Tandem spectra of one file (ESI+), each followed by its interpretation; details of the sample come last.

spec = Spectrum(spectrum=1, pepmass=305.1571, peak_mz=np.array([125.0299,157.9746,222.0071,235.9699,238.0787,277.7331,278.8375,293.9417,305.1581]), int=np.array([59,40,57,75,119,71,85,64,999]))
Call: Best ion formula, uncertain: C12H26NaO7+. This ion alone may not settle the call. It comes off at 2.2 min.

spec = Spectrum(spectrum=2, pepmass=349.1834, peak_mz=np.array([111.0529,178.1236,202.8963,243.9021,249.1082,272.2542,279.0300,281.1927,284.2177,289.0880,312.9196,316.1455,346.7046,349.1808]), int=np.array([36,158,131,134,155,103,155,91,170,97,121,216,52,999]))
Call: The ion is C14H30NaO8+. This ion alone may not settle the call. It comes off at 2.2 min.

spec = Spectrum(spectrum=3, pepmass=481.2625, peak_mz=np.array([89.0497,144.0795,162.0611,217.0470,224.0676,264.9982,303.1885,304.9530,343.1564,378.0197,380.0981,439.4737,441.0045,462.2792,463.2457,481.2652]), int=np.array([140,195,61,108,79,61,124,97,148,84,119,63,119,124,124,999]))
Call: Best ion formula, uncertain: C20H42NaO11+. This ion alone may not settle the call. It comes off at 2.2 min.

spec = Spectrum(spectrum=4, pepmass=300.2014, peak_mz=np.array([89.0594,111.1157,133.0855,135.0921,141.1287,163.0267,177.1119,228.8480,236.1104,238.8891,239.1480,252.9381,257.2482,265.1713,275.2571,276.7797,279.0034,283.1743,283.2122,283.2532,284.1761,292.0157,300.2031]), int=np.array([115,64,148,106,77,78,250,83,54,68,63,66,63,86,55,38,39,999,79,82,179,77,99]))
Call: Best ion formula, uncertain: C12H30NO7+. This ion alone may not settle the call. Confidence 0.53. It comes off at 2.2 min.
Peak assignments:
  300.2031 C12H30NO7+ precursor
  283.1743 C12H27O7+ (NH3 lost)
  239.1480 C10H23O6+ (C2H7NO lost)
  141.1287 C9H17O+ (C3H13NO6 lost)
  133.0855 C6H13O3+ (C6H17NO4 lost)
  111.1157 C8H15+ (C4H15NO7 lost)
  89.0594 C4H9O2+

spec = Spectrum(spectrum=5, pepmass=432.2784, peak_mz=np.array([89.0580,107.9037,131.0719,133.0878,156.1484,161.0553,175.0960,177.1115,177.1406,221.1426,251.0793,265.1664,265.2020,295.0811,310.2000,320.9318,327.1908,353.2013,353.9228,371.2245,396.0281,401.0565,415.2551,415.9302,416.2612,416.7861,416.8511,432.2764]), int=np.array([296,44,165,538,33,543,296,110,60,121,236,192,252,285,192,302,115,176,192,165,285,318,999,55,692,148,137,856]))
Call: The ion is C18H42NO10+. This scan alone may not settle the call. It comes off at 2.2 min.

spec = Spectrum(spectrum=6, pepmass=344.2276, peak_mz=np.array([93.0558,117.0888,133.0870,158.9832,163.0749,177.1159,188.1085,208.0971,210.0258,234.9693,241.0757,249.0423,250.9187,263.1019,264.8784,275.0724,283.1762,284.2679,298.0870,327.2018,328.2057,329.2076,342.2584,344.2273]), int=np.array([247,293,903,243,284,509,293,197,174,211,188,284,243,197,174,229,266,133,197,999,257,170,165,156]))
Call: Best ion formula, uncertain: C14H34NO8+. Confidence 0.63. It comes off at 2.2 min.
Peak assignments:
  344.2273 C14H34NO8+ precursor
  327.2018 C14H31O8+ (NH3 lost)
  283.1762 C12H27O7+ (C2H7NO lost)
  188.1085 C12H14NO+ (C2H20O7 lost)
  163.0749 C10H11O2+ (C4H23NO6 lost)
  133.0870 C6H13O3+
  93.0558 C3H9O3+

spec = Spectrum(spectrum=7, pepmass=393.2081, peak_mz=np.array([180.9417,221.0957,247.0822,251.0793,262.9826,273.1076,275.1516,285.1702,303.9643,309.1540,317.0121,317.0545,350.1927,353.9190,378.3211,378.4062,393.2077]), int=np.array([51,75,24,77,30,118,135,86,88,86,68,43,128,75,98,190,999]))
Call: Best ion formula, uncertain: C16H34NaO9+. This ion alone may not settle the call. It comes off at 2.2 min.

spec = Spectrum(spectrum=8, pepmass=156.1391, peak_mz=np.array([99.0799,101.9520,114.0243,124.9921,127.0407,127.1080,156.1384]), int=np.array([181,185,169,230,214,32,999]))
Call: Best ion formula, uncertain: C9H18NO+. This scan alone may not settle the call. It comes off at 2.2 min.

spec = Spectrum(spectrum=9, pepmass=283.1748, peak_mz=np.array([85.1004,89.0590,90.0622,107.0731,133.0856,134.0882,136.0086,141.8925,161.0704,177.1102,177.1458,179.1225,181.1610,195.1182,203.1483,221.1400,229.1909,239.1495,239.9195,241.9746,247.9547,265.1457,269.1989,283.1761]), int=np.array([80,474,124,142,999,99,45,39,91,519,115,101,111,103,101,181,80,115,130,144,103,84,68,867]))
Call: Likely Hexaethylene glycol, OCCOCCOCCOCCOCCOCCO or a close isomer (C12H26O7, [M+H]+). Likely class: Organooxygen compounds. This scan alone may not settle the call. Confidence 0.83. It comes off at 2.2 min.
Possible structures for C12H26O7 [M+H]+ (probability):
  Hexaethylene glycol, OCCOCCOCCOCCOCCOCCO (36%)
  not listed (64%)
Peak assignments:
  283.1761 C12H27O7+ precursor
  239.1495 C10H23O6+ (C2H4O lost)
  221.1400 C10H21O5+ (C2H6O2 lost)
  133.0856 C6H13O3+ (C6H14O4 lost)
  89.0590 C4H9O2+ (C8H18O5 lost)
  85.1004 C6H13+ (C6H14O7 lost)

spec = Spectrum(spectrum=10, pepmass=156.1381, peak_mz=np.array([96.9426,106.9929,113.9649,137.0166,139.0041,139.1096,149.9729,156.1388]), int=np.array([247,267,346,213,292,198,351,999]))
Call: Best ion formula, uncertain: C9H18NO+. It comes off at 2.2 min.

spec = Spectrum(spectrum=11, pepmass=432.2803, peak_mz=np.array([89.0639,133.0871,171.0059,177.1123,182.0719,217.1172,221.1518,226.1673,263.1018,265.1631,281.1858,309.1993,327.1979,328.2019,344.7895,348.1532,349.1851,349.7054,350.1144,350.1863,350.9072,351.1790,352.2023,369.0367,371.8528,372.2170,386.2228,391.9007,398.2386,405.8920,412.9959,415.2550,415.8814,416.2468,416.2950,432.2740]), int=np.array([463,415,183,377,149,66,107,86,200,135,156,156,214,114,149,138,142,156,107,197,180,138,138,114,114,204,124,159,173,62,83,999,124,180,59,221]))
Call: The ion is C18H42NO10+. This scan alone may not settle the call. It comes off at 2.2 min.

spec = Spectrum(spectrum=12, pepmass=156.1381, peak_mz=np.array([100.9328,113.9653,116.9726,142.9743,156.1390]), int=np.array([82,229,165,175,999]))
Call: Best ion formula, uncertain: C9H18NO+. It comes off at 2.2 min.

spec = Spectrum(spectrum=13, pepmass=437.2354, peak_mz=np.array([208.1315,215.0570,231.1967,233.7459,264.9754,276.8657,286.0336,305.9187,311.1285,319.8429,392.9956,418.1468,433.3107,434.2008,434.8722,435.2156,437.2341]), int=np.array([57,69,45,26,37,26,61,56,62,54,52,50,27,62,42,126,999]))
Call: The ion is C18H38NaO10+. This ion alone may not settle the call. It comes off at 2.3 min.

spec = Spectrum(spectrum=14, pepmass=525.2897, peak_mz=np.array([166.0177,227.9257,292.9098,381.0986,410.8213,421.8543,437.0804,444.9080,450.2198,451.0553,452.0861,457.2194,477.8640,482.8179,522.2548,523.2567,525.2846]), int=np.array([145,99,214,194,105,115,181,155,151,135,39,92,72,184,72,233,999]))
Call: Best ion formula, uncertain: C22H46NaO12+. This ion alone may not settle the call. Much of the strong signal is not assigned to this ion. It comes off at 2.3 min.

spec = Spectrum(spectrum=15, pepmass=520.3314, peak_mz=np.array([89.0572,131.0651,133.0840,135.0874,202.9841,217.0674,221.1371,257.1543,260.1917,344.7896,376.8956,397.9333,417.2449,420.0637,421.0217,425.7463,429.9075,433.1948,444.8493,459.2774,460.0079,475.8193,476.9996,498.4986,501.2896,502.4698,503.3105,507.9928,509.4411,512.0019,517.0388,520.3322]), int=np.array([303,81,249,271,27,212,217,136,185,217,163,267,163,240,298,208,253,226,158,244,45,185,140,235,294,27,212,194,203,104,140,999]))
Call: Best ion formula, uncertain: C22H50NO12+. Much of the strong signal is not assigned to this ion. It comes off at 2.3 min.

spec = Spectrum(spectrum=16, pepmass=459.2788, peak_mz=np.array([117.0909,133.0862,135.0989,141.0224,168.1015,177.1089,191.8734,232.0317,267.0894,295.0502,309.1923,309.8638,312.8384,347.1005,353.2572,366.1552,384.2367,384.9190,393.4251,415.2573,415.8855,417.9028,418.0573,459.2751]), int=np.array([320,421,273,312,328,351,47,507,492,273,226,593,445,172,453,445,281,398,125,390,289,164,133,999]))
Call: The ion is C20H43O11+. This scan alone may not settle the call. Much of the strong signal is not assigned to this ion. It comes off at 2.3 min.

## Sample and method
Species named by the depositors: Homo sapiens
Instrument: maXis
Material: personal beauty product
Method: UPLC-Q-TOF maXis positive mode
Data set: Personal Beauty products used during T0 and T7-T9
